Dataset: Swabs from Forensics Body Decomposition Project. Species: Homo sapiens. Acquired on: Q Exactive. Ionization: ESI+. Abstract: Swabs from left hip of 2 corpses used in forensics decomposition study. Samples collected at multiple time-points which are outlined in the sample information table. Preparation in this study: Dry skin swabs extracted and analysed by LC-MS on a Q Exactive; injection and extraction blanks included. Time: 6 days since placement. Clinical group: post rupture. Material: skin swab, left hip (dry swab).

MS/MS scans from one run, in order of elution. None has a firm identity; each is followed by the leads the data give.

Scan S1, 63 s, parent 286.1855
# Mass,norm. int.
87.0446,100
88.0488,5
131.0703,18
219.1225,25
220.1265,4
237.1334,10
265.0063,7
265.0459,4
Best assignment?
Ion C11H28NO7+, likely [M+NH4]+ of C11H24O7; structure open.
Ranked candidates for C11H24O7 [M+NH4]+: COC(O)COCCOCCOCCOCCO: 0.15; none of these: 0.85

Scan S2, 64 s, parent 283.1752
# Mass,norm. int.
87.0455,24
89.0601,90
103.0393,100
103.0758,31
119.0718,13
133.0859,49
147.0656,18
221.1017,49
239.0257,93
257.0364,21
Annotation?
[M+H]+ of C12H26O7; best candidate, uncertain: Hexaethylene glycol, OCCOCCOCCOCCOCCOCCO. Likely class: Organooxygen compounds.
Ranked candidates for C12H26O7 [M+H]+: Hexaethylene glycol, OCCOCCOCCOCCOCCOCCO: 0.70; none of these: 0.30

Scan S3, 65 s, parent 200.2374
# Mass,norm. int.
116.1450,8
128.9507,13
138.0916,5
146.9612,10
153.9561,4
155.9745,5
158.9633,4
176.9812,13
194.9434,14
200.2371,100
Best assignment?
Likely inorganic or metal-containing ion.

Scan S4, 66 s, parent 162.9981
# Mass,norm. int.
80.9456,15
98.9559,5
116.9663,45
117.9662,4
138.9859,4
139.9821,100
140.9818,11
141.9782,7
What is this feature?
Likely inorganic or metal-containing ion.

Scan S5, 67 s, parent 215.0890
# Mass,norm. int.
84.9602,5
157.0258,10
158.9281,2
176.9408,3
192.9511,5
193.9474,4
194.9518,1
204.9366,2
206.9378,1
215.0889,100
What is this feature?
Tentative composition C8H16NaO5+. This ion alone may not settle the call.

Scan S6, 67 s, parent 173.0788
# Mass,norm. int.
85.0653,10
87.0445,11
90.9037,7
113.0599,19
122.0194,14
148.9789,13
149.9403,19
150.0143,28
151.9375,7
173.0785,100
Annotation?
Tentative composition C6H14NaO4+. This spectrum alone may not be enough to confirm it.

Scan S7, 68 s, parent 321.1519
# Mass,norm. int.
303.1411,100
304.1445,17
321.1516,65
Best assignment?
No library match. Ranked ion formulas (unconfirmed): C18H25O3S+ (56% of fragment height). Top candidate: [M+H]+ of C18H24O3S. Mass differences fit H2O to 303.1411.

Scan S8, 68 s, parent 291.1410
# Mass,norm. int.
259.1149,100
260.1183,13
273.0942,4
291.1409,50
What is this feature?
Tentative composition C11H24NaO7+.

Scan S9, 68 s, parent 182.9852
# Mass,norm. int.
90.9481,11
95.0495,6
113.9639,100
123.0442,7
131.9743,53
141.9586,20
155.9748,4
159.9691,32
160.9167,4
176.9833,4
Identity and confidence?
Likely inorganic or metal-containing ion.

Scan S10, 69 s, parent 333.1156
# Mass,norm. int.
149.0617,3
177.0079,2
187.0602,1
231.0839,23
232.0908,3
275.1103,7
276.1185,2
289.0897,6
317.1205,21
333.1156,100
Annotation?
Ion C12H22NaO9+, likely [M+Na]+ of C12H22O9; structure open.

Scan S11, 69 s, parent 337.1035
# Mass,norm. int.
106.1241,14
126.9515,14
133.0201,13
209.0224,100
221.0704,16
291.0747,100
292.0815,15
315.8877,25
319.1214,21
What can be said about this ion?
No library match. Ranked ion formulas (unconfirmed): C15H17N2O7+ (57% of fragment height). Mass differences fit CH3NO to 292.0815.

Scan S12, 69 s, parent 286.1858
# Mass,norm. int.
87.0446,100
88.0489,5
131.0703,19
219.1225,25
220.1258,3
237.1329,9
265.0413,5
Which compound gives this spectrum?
Ion C11H28NO7+, likely [M+NH4]+ of C11H24O7; structure open.
Ranked candidates for C11H24O7 [M+NH4]+: COC(O)COCCOCCOCCOCCO: 0.15; none of these: 0.85

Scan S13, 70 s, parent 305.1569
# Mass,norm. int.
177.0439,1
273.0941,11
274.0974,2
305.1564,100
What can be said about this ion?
Tentative composition C12H26NaO7+.

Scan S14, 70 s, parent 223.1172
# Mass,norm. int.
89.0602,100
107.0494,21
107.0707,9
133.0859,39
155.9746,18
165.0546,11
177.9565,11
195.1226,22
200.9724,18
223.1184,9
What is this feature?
Ion C9H19O6+, likely [M+H]+ of C9H18O6; structure open.
Ranked candidates for C9H18O6 [M+H]+: 2-[2-[2-(2-hydroxyethoxy)ethoxy]ethoxy]ethyl formate, O=COCCOCCOCCOCCO: 0.44; none of these: 0.56

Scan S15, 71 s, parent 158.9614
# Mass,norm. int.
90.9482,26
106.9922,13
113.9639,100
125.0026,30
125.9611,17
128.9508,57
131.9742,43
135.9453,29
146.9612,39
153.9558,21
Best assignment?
Likely inorganic or metal-containing ion.

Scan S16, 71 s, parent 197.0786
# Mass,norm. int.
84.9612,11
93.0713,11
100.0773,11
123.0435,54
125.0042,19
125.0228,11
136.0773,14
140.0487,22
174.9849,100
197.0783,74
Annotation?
Tentative composition C8H14NaO4+. Some main peaks are unassigned, so the spectrum may be mixed.

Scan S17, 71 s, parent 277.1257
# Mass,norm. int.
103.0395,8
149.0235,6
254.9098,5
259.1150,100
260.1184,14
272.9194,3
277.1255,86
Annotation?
Ion C10H22NaO7+, likely [M+Na]+ of C10H22O7; structure open.
Ranked candidates for C10H22O7 [M+Na]+: Dipentaerythritol, OCC(CO)(CO)COCC(CO)(CO)CO: 0.10; none of these: 0.90

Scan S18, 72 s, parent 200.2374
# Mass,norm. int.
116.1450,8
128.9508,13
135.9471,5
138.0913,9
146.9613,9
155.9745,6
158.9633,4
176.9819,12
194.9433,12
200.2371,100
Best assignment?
Likely inorganic or metal-containing ion.

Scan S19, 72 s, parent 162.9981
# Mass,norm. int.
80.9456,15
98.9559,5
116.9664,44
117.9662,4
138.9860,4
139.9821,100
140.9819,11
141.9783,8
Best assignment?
Likely inorganic or metal-containing ion.

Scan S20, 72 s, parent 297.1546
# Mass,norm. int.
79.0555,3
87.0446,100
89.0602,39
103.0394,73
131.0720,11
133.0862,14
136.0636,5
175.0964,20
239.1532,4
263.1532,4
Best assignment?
Likely magnesium adduct ion: MgC17H23NO2+.

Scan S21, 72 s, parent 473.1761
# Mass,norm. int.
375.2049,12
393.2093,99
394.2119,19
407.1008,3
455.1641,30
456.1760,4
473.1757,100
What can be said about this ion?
Ion C16H35NaO12P+, likely [M+Na]+ of C16H35O12P; structure open. A better scan would help confirm this.
Ranked candidates for C16H35O12P [M+Na]+: O=P(O)(O)OCCOCCOCCOCCOCCOCCOCCOCCO (in silico): 0.14; none of these: 0.86

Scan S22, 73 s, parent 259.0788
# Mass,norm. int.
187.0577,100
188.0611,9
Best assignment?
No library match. Ranked ion formulas (unconfirmed): C15H15O2S+ (79% of fragment height); C9H16NaO7+ (61% of fragment height). Top candidate: [M+H]+ of C15H14O2S.

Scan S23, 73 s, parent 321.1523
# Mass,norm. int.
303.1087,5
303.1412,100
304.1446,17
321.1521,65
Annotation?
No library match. Ranked ion formulas (unconfirmed): C18H25O3S+ (52% of fragment height). Mass differences fit H2O to 303.1412.

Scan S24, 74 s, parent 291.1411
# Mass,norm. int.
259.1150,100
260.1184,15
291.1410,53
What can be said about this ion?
Tentative composition C11H24NaO7+.

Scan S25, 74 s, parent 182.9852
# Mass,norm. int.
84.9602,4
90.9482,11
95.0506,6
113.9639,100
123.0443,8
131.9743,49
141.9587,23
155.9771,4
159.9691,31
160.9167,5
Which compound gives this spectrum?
Likely inorganic or metal-containing ion.

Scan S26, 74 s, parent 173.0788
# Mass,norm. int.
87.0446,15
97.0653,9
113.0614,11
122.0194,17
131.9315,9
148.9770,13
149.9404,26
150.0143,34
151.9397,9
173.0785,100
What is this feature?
Tentative composition C6H14NaO4+. This spectrum alone may not be enough to confirm it.

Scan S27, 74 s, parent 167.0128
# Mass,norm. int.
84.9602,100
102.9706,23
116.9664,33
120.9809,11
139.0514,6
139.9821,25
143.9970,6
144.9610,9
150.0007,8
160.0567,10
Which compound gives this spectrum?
Likely inorganic or metal-containing ion.

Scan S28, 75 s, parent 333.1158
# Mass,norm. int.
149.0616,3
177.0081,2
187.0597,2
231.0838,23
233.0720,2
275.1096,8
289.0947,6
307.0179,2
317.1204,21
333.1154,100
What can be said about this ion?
Ion C12H22NaO9+, likely [M+Na]+ of C12H22O9; structure open.

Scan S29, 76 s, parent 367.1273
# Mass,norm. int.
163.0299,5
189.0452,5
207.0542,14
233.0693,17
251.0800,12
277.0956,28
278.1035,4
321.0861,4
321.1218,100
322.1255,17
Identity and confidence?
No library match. Ranked ion formulas (unconfirmed): C18H20N2NaO5+ (88% of fragment height). Mass differences fit CH2O2 to 321.1218.

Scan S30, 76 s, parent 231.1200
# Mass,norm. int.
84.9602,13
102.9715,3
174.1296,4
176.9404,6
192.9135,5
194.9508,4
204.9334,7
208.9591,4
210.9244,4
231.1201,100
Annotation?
The ion is C9H20NaO5+. This ion alone may not settle the call.

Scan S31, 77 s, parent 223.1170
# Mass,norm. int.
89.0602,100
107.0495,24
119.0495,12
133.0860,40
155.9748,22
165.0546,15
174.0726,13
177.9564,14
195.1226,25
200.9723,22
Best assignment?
Ion C9H19O6+, likely [M+H]+ of C9H18O6; structure open.
Ranked candidates for C9H18O6 [M+H]+: 2-[2-[2-(2-hydroxyethoxy)ethoxy]ethoxy]ethyl formate, O=COCCOCCOCCOCCO: 0.44; none of these: 0.56

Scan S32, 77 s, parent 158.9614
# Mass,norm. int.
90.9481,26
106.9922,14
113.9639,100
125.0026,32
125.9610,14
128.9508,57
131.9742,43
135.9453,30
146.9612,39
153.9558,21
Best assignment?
Likely inorganic or metal-containing ion.

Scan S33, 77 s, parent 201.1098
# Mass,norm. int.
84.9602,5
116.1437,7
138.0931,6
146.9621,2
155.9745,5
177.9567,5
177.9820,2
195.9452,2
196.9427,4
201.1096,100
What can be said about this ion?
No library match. No confident formula.

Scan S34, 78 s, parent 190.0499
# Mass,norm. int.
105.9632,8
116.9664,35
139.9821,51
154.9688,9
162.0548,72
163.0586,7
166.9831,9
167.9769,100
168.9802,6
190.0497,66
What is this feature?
Tentative composition C10H8NO3+. Some main peaks are unassigned, so the spectrum may be mixed.
